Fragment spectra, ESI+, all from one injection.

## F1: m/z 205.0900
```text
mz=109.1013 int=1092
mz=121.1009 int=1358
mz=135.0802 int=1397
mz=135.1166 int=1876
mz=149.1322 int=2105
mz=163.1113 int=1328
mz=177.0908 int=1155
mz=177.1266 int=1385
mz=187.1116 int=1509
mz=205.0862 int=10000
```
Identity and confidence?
Tentative composition C9H17O3S+. This spectrum alone may not be enough to confirm it. RT = 2618 s

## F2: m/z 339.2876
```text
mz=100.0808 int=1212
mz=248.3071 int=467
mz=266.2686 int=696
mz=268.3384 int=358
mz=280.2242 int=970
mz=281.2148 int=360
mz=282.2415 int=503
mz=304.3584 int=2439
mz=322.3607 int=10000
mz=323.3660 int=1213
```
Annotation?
Tentative composition C21H39O3+. This scan alone may not settle the call. Much of the strong signal is not assigned to this ion. RT = 2563 s

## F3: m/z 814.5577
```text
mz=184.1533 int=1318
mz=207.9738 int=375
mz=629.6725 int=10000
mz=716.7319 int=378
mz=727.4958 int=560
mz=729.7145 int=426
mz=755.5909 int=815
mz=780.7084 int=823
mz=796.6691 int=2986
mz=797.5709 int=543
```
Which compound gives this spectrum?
Tentative composition C44H81NO10P+. Much of the strong signal is not assigned to this ion. RT = 2516 s

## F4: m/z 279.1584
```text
mz=109.1010 int=253
mz=149.0231 int=10000 C8H5O3+
mz=261.2187 int=268
```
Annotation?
Tentatively Dibutyl phthalate, CCCCOC(=O)c1ccccc1C(=O)OCCCC or a related isomer (C16H22O4, [M+H]+). Likely class: Benzene and substituted derivatives. Confidence 0.51. RT = 2633 s.
Candidates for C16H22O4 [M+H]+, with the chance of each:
- Dibutyl phthalate, CCCCOC(=O)c1ccccc1C(=O)OCCCC: 51%
- Diisobutyl phthalate, CC(C)COC(=O)c1ccccc1C(=O)OCC(C)C: 7%
- MEHP, CCCCC(CC)COC(=O)c1ccccc1C(=O)O: 5%
- not listed: 37%

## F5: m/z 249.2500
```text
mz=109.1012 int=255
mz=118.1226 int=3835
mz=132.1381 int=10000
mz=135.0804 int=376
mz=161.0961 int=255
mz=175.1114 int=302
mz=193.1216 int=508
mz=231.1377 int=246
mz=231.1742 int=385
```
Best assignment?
No confident match or formula. RT = 2642 s

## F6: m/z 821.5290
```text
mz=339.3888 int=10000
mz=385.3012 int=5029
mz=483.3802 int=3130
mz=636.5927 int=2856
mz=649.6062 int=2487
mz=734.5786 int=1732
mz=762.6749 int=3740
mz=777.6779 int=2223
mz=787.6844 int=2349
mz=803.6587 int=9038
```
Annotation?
Tentative composition C46H78O10P+. This scan alone may not settle the call. Much of the strong signal is not assigned to this ion. RT = 2564 s

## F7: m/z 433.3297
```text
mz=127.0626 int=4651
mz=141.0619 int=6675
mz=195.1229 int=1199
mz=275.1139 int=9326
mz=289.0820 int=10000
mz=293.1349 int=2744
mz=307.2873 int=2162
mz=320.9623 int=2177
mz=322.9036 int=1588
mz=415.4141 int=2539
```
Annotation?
Tentative composition C27H45O4+. This scan alone may not settle the call. Much of the strong signal is not assigned to this ion. RT = 2566 s

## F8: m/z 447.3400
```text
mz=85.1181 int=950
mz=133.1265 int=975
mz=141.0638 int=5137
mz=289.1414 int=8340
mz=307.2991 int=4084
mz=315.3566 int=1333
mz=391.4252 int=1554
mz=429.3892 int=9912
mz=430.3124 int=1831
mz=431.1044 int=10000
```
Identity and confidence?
Mass differences fit NH3 to 430.3124. RT = 2549 s

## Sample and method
Organism or sample type: Homo sapiens
Mass spectrometer: LTQ Orbitrap Velos
Preparation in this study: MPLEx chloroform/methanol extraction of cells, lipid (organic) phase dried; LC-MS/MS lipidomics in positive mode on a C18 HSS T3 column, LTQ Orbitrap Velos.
Run details: time: 12 h; material: primary lung fibroblasts; method: lipidomics LC-MS/MS, HSST3 column, positive mode; treatment: icMERS-CoV infection
Data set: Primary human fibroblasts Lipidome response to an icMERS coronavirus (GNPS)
